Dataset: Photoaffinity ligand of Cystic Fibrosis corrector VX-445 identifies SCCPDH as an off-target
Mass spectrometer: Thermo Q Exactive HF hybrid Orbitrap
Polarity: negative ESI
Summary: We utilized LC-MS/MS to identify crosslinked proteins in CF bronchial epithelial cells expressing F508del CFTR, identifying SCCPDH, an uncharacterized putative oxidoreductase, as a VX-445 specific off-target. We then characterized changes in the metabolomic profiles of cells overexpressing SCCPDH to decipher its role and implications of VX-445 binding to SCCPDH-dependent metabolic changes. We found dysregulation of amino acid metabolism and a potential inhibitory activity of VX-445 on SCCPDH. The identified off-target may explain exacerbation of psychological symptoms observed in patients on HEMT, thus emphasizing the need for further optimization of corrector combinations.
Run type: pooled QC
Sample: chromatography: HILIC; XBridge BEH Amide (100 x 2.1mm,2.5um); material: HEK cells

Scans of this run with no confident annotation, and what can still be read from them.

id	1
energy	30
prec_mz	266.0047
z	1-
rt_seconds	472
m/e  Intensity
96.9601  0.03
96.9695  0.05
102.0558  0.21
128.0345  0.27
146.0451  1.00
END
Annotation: Unassigned.

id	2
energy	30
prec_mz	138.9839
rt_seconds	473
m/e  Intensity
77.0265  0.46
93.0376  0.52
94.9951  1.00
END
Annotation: Ion C3HF2O4-, likely [M-H]- of C3H2F2O4; structure open. A better scan would help confirm this. Confidence 0.90.
Structure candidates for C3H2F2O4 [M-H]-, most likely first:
- 2,2-difluoropropanedioic acid, O=C(O)C(F)(F)C(=O)O 37%
- none of these 63%
Annotated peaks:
- 94.9951 C2HF2O2- loss of CO2

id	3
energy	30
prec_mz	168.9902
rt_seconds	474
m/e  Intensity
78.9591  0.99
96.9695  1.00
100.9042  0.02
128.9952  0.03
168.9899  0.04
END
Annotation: Likely Glyceraldehyde 3-phosphate, O=CC(O)COP(=O)(O)O (C3H7O6P, [M-H]-). Confidence 0.74.
Structure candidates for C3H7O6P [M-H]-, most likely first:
- Glyceraldehyde 3-phosphate, O=CC(O)COP(=O)(O)O 74%
- none of these 26%
Annotated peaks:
- 168.9899 precursor
- 96.9695 H2O4P- dihydrogen phosphate
- 78.9591 O3P- metaphosphate

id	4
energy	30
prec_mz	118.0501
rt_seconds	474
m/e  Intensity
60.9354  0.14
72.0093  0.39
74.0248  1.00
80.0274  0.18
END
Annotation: Ion C4H8NO3-, likely [M-H]- of C4H9NO3; structure open. A better scan would help confirm this. Confidence 0.91.
Structure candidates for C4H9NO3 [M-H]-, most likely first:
- threonine, CC(O)C(N)C(=O)O 35%
- 2,3-dihydroxybutanamide, CC(O)C(O)C(N)=O 26%
- O-methylserine, COCC(N)C(=O)O 13%
- none of these 26%
Annotated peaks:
- 74.0248 C2H4NO2- loss of C2H4O
- 72.0093 C2H2NO2- loss of C2H6O

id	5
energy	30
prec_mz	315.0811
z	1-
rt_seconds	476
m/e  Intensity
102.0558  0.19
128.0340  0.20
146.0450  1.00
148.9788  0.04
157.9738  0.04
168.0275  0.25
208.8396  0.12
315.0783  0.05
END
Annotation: Formula candidates: C12H15N2O8- (score 0.25, explains 83%).

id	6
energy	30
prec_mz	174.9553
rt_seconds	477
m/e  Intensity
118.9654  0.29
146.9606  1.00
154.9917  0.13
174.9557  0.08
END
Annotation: Reads as inorganic or metal-containing ion. Confidence 0.80.

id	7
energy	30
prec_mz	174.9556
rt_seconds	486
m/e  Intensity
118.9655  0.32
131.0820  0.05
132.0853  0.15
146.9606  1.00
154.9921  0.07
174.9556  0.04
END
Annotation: Reads as inorganic or metal-containing ion. Confidence 0.80.

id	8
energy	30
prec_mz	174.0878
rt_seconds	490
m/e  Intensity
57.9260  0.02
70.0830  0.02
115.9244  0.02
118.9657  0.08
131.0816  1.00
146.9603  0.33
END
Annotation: Ion formula probably C6H12N3O3-. Confidence 0.58.
Annotated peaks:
- 131.0816 C5H11N2O2- loss of HNCO

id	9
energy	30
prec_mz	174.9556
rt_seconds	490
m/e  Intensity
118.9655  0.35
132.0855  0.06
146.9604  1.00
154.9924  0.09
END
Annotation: Reads as inorganic or metal-containing ion. Confidence 0.80.

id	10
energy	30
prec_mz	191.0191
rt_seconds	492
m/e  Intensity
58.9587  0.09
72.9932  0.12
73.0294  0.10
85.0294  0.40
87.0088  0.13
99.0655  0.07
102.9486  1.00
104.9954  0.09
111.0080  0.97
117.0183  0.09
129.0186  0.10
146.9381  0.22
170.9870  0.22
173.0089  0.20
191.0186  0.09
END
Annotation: Ion C6H7O7-, likely [M-H]- of C6H8O7; structure open. Confidence 0.98.
Structure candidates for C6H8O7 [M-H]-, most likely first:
- Citric acid, O=C(O)CC(O)(CC(=O)O)C(=O)O 28%
- Isocitric acid, O=C(O)CC(C(=O)O)C(O)C(=O)O 14%
- 2-(dioxiran-3-ylmethyl)-2-hydroxybutanedioic acid, O=C(O)CC(O)(CC1OO1)C(=O)O 3%
- none of these 55%
Annotated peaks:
- 191.0186 precursor
- 173.0089 C6H5O6- loss of H2O
- 129.0186 C5H5O4- loss of CH2O3
- 117.0183 C4H5O4- loss of C2H2O3
- 111.0080 C5H3O3- loss of CH4O4
- 87.0088 C3H3O3- loss of C3H4O4
- 85.0294 C4H5O2- loss of C2H2O5
- 73.0294 C3H5O2- loss of C3H2O5
- 72.9932 C2HO3- loss of C4H6O4

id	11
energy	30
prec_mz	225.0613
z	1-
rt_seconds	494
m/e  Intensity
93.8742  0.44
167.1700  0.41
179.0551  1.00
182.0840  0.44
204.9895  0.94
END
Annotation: The ion is C7H13O8-. Much of the strong signal is not assigned to this ion.

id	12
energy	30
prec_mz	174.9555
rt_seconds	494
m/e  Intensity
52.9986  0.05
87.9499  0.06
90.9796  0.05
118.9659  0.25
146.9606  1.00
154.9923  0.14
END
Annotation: Reads as inorganic or metal-containing ion. A better scan would help confirm this. Confidence 0.78.

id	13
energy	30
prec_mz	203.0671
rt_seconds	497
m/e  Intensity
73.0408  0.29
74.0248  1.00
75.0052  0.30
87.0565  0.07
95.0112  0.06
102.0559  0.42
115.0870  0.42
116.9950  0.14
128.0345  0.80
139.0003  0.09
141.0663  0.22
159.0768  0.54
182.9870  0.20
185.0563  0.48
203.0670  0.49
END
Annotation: [M-H]- of C7H12N2O5; probably glycyl-glutamate, NCC(=O)NC(CCC(=O)O)C(=O)O or a near isomer. Confidence 0.76.
Structure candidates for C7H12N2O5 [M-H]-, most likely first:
- glycyl-glutamate, NCC(=O)NC(CCC(=O)O)C(=O)O 76%
- none of these 24%
Annotated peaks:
- 203.0670 precursor
- 185.0563 C7H9N2O4- loss of H2O
- 159.0768 C6H11N2O3- loss of CO2
- 141.0663 C6H9N2O2- loss of CH2O3
- 128.0345 C5H6NO3- loss of C2H5NO2
- 116.9950 C2HN2O4- loss of C5H10O
- 115.0870 C5H11N2O- loss of C2O4
- 102.0559 C4H8NO2- loss of C3H3NO3
- 87.0565 C3H7N2O- loss of C4H4O4
- 74.0248 C2H4NO2- loss of C5H7NO3
- 73.0408 C2H5N2O- loss of C5H6O4

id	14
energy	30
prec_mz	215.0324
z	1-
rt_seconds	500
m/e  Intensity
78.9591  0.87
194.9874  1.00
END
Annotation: The ion is C5H12O7P-. A better scan would help confirm this.

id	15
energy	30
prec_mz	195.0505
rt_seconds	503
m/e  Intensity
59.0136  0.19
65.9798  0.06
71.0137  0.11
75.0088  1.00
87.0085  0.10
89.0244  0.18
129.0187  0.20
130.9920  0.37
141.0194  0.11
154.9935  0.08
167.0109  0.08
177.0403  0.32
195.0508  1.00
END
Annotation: Tentatively Gluconic acid, O=C(O)C(O)C(O)C(O)C(O)CO or a related isomer (C6H12O7, [M-H]-). Confidence 0.69.
Structure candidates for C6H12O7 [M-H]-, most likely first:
- Gluconic acid, O=C(O)C(O)C(O)C(O)C(O)CO 49%
- [O-][O+]=CC(O)C(O)C(O)C(O)CO 8%
- none of these 43%
Annotated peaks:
- 195.0508 precursor
- 177.0403 C6H9O6- loss of H2O
- 141.0194 C6H5O4- loss of 3 H2O
- 129.0187 C5H5O4- loss of CH6O3
- 89.0244 C3H5O3- loss of C3H6O4
- 87.0085 C3H3O3- loss of C3H8O4
- 75.0088 C2H3O3- loss of C4H8O4
- 71.0137 C3H3O2- loss of C3H8O5
- 59.0136 C2H3O2- loss of C4H8O5

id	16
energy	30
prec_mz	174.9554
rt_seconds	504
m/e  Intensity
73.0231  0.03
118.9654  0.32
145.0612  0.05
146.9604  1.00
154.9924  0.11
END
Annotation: Reads as inorganic or metal-containing ion. Confidence 0.80.

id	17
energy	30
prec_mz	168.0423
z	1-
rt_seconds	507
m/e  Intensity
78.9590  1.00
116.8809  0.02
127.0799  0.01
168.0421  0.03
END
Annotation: Ion C4H11NO4P-, likely [M-H]- of C4H12NO4P; structure open. Likely class: Organic phosphoric acids and derivatives. Confidence 0.78.
Structure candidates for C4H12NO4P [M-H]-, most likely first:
- Demanyl phosphate, CN(C)CCOP(=O)(O)O 33%
- (2-amino-2-methylpropyl) dihydrogen phosphate, CC(C)(N)COP(=O)(O)O 4%
- none of these 63%
Annotated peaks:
- 168.0421 precursor
- 78.9590 O3P- loss of C4H11NO

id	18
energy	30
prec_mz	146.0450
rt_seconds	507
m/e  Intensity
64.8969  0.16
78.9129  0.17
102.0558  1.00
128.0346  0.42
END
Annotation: Tentatively glutamic acid, NC(CCC(=O)O)C(=O)O (C5H9NO4, [M-H]-). Confidence 0.58.
Structure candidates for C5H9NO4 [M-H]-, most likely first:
- glutamic acid, NC(CCC(=O)O)C(=O)O 58%
- threo-beta-Methylaspartic acid, CC(C(=O)O)C(N)C(=O)O 4%
- 3-Aminopentanedioic acid, NC(CC(=O)O)CC(=O)O 3%
- none of these 35%
Annotated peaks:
- 128.0346 C5H6NO3- loss of H2O
- 102.0558 C4H8NO2- loss of CO2

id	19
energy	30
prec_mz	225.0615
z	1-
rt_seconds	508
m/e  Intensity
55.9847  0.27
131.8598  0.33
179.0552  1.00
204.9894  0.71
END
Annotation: The ion is C7H13O8-.

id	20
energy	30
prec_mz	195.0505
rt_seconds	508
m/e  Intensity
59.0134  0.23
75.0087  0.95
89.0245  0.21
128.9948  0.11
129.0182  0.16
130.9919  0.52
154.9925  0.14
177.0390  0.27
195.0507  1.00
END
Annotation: Tentatively Gluconic acid, O=C(O)C(O)C(O)C(O)C(O)CO or a related isomer (C6H12O7, [M-H]-). Likely class: Organooxygen compounds. Confidence 0.69.
Structure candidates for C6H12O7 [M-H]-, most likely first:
- Gluconic acid, O=C(O)C(O)C(O)C(O)C(O)CO 48%
- [O-][O+]=CC(O)C(O)C(O)C(O)CO 8%
- none of these 44%
Annotated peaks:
- 195.0507 precursor
- 177.0390 C6H9O6- loss of H2O
- 129.0182 C5H5O4- loss of CH6O3
- 89.0245 C3H5O3- loss of C3H6O4
- 75.0087 C2H3O3- loss of C4H8O4
- 59.0134 C2H3O2- loss of C4H8O5

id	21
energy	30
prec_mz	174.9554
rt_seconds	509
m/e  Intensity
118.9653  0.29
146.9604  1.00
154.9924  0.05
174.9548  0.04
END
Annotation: Ion formula probably C4ClN2O4-. Confidence 0.51.
Annotated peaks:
- 174.9548 precursor
- 146.9604 C3ClN2O3- loss of CO
- 118.9653 C2ClN2O2- loss of C2O2

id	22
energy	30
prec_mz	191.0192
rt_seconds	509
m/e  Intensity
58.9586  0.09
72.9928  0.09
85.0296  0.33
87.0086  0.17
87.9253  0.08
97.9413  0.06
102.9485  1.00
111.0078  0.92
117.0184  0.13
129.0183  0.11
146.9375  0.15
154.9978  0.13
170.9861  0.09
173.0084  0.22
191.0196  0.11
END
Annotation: Ion C6H7O7-, likely [M-H]- of C6H8O7; structure open. Confidence 1.00. The spectrum may be mixed.
Structure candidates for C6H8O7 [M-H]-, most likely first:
- Citric acid, O=C(O)CC(O)(CC(=O)O)C(=O)O 28%
- Isocitric acid, O=C(O)CC(C(=O)O)C(O)C(=O)O 14%
- 2-(dioxiran-3-ylmethyl)-2-hydroxybutanedioic acid, O=C(O)CC(O)(CC1OO1)C(=O)O 3%
- none of these 55%
Annotated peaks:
- 191.0196 precursor
- 173.0084 C6H5O6- loss of H2O
- 129.0183 C5H5O4- loss of CH2O3
- 117.0184 C4H5O4- loss of C2H2O3
- 111.0078 C5H3O3- loss of CH4O4
- 87.0086 C3H3O3- loss of C3H4O4
- 85.0296 C4H5O2- loss of C2H2O5
- 72.9928 C2HO3- loss of C4H6O4
